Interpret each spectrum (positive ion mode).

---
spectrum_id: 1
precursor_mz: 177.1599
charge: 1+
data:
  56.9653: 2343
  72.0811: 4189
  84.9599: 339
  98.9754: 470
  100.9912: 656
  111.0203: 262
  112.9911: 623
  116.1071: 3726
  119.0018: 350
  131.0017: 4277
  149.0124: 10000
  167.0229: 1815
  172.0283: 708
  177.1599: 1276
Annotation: Composition C8H21N2O2+; not identified further. A better scan would help confirm this. Some main peaks are unassigned, so the spectrum may be mixed. Retention 0.2 min.

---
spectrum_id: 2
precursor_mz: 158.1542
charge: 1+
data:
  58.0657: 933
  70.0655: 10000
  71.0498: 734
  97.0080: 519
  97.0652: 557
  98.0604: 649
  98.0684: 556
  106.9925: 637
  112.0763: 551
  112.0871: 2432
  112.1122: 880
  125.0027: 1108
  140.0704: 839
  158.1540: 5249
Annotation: Ion C9H20NO+, likely [M+H]+ of C9H19NO; structure open. Retention 0.4 min.
Peak formulas, by exact mass: 58.0657 C3H8N+; 70.0655 C4H8N+ (C5H12O lost); 71.0498 C4H7O+ (C5H13N lost); 112.1122 C7H14N+ (C2H6O lost); 158.1540 C9H20NO+ precursor

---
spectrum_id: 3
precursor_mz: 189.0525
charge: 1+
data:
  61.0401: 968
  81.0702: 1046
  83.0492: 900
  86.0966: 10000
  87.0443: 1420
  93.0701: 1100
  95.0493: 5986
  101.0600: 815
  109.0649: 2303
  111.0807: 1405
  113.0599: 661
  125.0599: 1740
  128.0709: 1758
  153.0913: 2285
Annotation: Fragments with one fitting formula: 125.0599 C7H9O2+, 113.0599 C6H9O2+, 109.0649 C7H9O+, 101.0600 C5H9O2+, 95.0493 C6H7O+, 93.0701 C7H9+, 87.0443 C4H7O2+, 83.0492 C5H7O+, 81.0702 C6H9+. No confident formula. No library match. Retention 0.4 min.

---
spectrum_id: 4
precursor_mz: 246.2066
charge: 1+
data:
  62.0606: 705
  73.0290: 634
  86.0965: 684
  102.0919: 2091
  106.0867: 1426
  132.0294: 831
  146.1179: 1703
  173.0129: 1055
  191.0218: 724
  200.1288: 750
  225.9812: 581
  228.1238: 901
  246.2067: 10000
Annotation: Ion formula probably C13H28NO3+. Retention 0.4 min.
Peak formulas, by exact mass: 62.0606 C2H8NO+; 73.0290 C3H5O2+; 86.0965 C5H12N+; 102.0919 C5H12NO+; 106.0867 C4H12NO2+; 146.1179 C7H16NO2+; 246.2067 C13H28NO3+ precursor

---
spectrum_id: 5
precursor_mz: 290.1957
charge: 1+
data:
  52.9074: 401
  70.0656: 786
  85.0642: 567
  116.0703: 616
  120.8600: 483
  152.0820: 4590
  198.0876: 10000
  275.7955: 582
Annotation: Fragments with one fitting formula: 152.0820 C7H10N3O+, 116.0703 C5H10NO2+, 70.0656 C4H8N+. No confident formula. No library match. Retention 0.7 min.

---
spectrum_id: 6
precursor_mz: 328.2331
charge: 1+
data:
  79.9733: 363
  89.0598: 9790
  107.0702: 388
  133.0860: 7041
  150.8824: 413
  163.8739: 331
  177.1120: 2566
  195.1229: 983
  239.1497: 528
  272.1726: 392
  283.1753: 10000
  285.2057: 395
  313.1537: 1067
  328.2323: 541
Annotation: [M+NH4]+ of C14H30O7; best candidate, uncertain: CCOCCOCCOCCOCCOCCOCCO. Likely class: Organooxygen compounds. Retention 1.4 min.
Peak formulas, by exact mass: 89.0598 C4H9O2+; 133.0860 C6H13O3+; 177.1120 C8H17O4+; 195.1229 C8H19O5+; 239.1497 C10H23O6+ (C4H11NO lost); 283.1753 C12H27O7+ (C2H7N lost); 328.2323 C14H34NO7+ precursor
Possible structures for C14H30O7 [M+NH4]+ (probability): CCOCCOCCOCCOCCOCCOCCO, p=0.63; not listed, p=0.37

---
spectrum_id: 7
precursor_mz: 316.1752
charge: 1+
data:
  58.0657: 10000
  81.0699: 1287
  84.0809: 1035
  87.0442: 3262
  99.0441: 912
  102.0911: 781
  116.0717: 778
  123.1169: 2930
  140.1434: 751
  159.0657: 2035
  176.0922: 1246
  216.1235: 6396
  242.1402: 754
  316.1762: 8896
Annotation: Candidate ion formulas, none certain: C15H26NO6+, score 0.68. If C15H26NO6+: peaks explained: 216.1235 C10H18NO4+, 176.0922 C7H14NO4+, 159.0657 C7H11O4+, 140.1434 C9H18N+, 123.1169 C9H15+, 102.0911 C5H12NO+, 99.0441 C5H7O2+, 87.0442 C4H7O2+, 84.0809 C5H10N+, 81.0699 C6H9+, 58.0657 C3H8N+. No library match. Retention 1.5 min.

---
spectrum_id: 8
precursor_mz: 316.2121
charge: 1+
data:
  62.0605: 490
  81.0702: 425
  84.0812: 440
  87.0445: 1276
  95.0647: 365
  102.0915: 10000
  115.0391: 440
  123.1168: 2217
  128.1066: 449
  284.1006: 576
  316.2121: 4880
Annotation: Ion C16H30NO5+, likely [M+H]+ of C16H29NO5; structure open. Likely class: Fatty Acyls. Retention 1.9 min.
Peak formulas, by exact mass: 62.0605 C2H8NO+; 81.0702 C6H9+; 84.0812 C5H10N+; 87.0445 C4H7O2+; 102.0915 C5H12NO+; 115.0391 C5H7O3+; 123.1168 C9H15+; 128.1066 C7H14NO+; 316.2121 C16H30NO5+ precursor
Possible structures for C16H29NO5 [M+H]+ (probability): COC(=O)CCC(=O)OCCN1C(C)(C)CC(O)CC1(C)C, p=0.11; CC1(C)CC(OC(=O)CCCC(=O)O)CC(C)(C)N1CCO (in silico), p=0.03; COC(=O)CCC(=O)OC1CC(C)(C)N(CCO)C(C)(C)C1 (in silico), p=0.03; not listed, p=0.83

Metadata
Species: Homo sapiens
Mass spectrometer: Q Exactive
Run details: material: skin swab
Dataset: Pharm vs Control Skin study
Keywords: Skin, Metabolomics, Drugs
